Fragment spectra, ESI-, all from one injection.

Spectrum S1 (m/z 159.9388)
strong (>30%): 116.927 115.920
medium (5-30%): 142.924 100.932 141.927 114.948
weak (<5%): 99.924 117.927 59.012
Likely inorganic or metal-containing ion. The spectrum may be mixed. Eluted at 85 s. Energy setting: 24.

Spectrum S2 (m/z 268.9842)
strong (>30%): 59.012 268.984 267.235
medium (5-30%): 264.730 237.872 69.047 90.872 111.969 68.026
Unknown. The spectrum may be mixed. Eluted at 139 s. Energy setting: 24.

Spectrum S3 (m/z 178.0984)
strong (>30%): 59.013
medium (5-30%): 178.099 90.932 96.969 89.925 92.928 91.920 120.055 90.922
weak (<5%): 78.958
Tentative formulas, best first: C9H12N3O- (score 0.19, explains 27%). The spectrum may be mixed. Eluted at 179 s. Energy setting: 24.

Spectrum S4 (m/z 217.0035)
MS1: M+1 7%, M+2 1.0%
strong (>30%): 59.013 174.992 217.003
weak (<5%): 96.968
Tentative formulas, best first: C4H11O6P2- (score 0.75, explains 79%). Top candidate: [M-H]- of C4H12O6P2. Assuming C4H11O6P2-: fragments: 174.992 C2H9O5P2-, 59.013 C2H3O2-. Losses from the precursor: C2H2O to 174.992. Eluted at 185 s. Energy setting: 24.

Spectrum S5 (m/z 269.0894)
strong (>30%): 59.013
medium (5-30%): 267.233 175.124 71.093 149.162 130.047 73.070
Tentative formulas, best first: C9H17O9- (score 0.08, explains 31%). The spectrum may be mixed. Eluted at 209 s. Energy setting: 24.

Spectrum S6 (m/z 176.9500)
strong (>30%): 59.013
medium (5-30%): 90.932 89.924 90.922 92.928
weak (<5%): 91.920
Likely inorganic or metal-containing ion. The spectrum may be mixed. Eluted at 219 s. Energy setting: 24.

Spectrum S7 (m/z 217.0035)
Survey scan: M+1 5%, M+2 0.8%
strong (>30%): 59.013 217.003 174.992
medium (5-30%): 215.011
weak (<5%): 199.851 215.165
Tentative formulas, best first: C4H11O6P2- (score 0.59, explains 67%). Top candidate: [M-H]- of C4H12O6P2. Assuming C4H11O6P2-: peaks explained: 174.992 C2H9O5P2-, 59.013 C2H3O2-. Losses from the precursor: C2H2O to 174.992. Eluted at 227 s. Energy setting: 24.

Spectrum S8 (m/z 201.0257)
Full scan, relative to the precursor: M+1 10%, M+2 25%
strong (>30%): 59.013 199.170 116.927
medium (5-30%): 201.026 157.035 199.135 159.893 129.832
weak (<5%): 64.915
Losses from the precursor: CO2 to 157.035. Eluted at 230 s. Energy setting: 24.

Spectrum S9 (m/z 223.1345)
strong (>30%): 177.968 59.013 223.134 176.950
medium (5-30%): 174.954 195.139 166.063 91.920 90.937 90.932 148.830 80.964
Unknown. The spectrum may be mixed. Eluted at 248 s. Energy setting: 24.

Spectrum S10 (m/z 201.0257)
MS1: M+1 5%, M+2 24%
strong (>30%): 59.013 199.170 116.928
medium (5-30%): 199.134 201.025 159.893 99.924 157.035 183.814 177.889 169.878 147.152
Losses from the precursor: CO2 to 157.035. Eluted at 284 s. Energy setting: 24.

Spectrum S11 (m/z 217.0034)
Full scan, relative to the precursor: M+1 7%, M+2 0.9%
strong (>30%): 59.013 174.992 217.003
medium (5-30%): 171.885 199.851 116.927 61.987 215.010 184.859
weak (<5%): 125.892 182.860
Tentative formulas, best first: C4H11O6P2- (score 0.41, explains 41%). Losses from the precursor: C2H2O to 174.992. Eluted at 289 s. Energy setting: 24.

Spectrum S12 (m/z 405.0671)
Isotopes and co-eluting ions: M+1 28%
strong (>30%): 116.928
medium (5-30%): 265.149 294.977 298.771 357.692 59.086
Likely inorganic or metal-containing ion. Eluted at 291 s. Energy setting: 24.

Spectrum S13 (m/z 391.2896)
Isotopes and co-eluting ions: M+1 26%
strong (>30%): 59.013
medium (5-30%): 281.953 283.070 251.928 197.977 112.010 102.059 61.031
Tentative formulas, best first: C21H43O4S- (score 0.12, explains 54%). Eluted at 292 s. Energy setting: 24.

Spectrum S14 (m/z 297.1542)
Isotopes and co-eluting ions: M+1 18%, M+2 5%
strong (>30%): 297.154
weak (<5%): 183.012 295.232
C16H25O3S-; most likely C16H26O3S as [M-H]-. No structure assigned. Likely class: Benzene and substituted derivatives. A better scan would help confirm this. Eluted at 305 s. Energy setting: 24.
Annotated peaks: m/z 297.154 C16H25O3S- (precursor); m/z 183.012 C8H7O3S-
Chance of each structure for C16H26O3S [M-H]-: 4-decan-2-ylbenzenesulfonic acid, CCCCCCCCC(C)c1ccc(S(=O)(=O)O)cc1, p=16%; 4-decan-3-ylbenzenesulfonic acid, CCCCCCCC(CC)c1ccc(S(=O)(=O)O)cc1, p=6%; C10-LAS, CCCCCCC(CCC)c1ccc(S(=O)(=O)O)cc1, p=4%; 4-decan-5-ylbenzenesulfonic acid, CCCCCC(CCCC)c1ccc(S(=O)(=O)O)cc1, p=3%; other, p=71%

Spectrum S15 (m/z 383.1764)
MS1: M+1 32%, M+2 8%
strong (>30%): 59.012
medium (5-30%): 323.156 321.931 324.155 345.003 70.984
Tentative formulas, best first: C25H23N2O2- (score 0.27, explains 63%). Losses from the precursor: C2H4O2 to 323.156. Eluted at 326 s. Energy setting: 24.

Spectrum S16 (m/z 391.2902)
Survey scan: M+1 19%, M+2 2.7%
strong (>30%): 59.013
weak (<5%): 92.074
Tentative formulas, best first: C21H43O4S- (score 0.20, explains 50%). Eluted at 345 s. Energy setting: 24.

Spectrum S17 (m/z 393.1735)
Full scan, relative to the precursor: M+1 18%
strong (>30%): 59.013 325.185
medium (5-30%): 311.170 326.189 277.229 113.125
Tentative formulas, best first: C21H29O5S- (score 0.46, explains 83%); C21H26FO6- (score 0.20, explains 83%). Eluted at 363 s. Energy setting: 24.

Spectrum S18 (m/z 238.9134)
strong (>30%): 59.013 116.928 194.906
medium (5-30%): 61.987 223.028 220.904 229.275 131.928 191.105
Unknown. The spectrum may be mixed. Eluted at 369 s. Energy setting: 24.

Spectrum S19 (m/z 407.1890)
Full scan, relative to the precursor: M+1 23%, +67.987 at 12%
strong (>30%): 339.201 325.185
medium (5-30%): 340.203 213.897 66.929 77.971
Tentative formulas, best first: C22H28FO6- (score 0.08, explains 63%). Eluted at 397 s. Energy setting: 24.

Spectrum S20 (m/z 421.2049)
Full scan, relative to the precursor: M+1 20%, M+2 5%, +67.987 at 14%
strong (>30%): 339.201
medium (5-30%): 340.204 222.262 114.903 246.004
Tentative formulas, best first: C23H33O5S- (score 0.36, explains 63%). Eluted at 398 s. Energy setting: 24.

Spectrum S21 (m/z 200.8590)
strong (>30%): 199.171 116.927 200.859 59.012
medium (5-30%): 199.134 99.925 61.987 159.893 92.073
Not annotated. The spectrum may be mixed. Eluted at 405 s. Energy setting: 24.

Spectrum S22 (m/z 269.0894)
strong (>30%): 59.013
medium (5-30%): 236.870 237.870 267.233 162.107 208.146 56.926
Tentative formulas, best first: C10H21O4S2- (score 0.19, explains 38%); C9H17O9- (score 0.09, explains 27%). The spectrum may be mixed. Eluted at 454 s. Energy setting: 24.

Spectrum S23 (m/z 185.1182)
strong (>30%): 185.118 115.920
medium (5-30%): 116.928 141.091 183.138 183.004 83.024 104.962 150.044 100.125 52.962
Ion formula probably C10H17O3-. A better scan would help confirm this. The spectrum may be mixed. Eluted at 454 s. Energy setting: 24.

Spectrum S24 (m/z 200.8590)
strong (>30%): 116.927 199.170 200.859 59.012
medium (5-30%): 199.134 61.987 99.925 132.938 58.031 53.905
No confident match or formula. Eluted at 454 s. Energy setting: 24.

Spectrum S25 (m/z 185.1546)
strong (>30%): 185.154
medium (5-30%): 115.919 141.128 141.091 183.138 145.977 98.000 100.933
C11H21O2-; most likely C11H22O2 as [M-H]-. No structure assigned. The spectrum may be mixed. Eluted at 458 s. Energy setting: 24.

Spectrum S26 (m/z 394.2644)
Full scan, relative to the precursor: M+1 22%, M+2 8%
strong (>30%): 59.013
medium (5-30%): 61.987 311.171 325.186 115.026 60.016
Tentative formulas, best first: C19H40NO5S- (score 0.41, explains 61%). Eluted at 485 s. Energy setting: 24.

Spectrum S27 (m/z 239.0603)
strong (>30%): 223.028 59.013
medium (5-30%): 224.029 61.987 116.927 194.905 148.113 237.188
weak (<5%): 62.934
Tentative formulas, best first: C8H15O6S- (score 0.24, explains 42%); C9H11N4O2S- (score 0.09, explains 42%). The spectrum may be mixed. Eluted at 492 s. Energy setting: 24.

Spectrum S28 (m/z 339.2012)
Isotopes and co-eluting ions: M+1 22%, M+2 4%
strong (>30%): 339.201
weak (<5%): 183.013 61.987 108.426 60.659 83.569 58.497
Ion formula probably C19H31O3S-. Eluted at 500 s. Energy setting: 24.

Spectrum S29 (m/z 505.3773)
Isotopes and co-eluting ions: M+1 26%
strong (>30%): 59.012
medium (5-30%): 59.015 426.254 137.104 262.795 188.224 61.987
No annotation. Eluted at 512 s. Energy setting: 24.

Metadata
Source: Homo sapiens
Acquired on: Thermo Q Exactive Orbitrap
Study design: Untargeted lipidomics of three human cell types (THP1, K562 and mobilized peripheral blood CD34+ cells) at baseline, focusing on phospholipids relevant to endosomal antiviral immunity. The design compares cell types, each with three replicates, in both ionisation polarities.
Strain: K562
Material: cultured cells
Genotype: IFITM3 overexpression
Sample: chromatography: Reversed phase; ACQUITY UPLC HSS T3 (150 x 2.1mm,1.8um); group: K562 Oe-IFITM3
Title: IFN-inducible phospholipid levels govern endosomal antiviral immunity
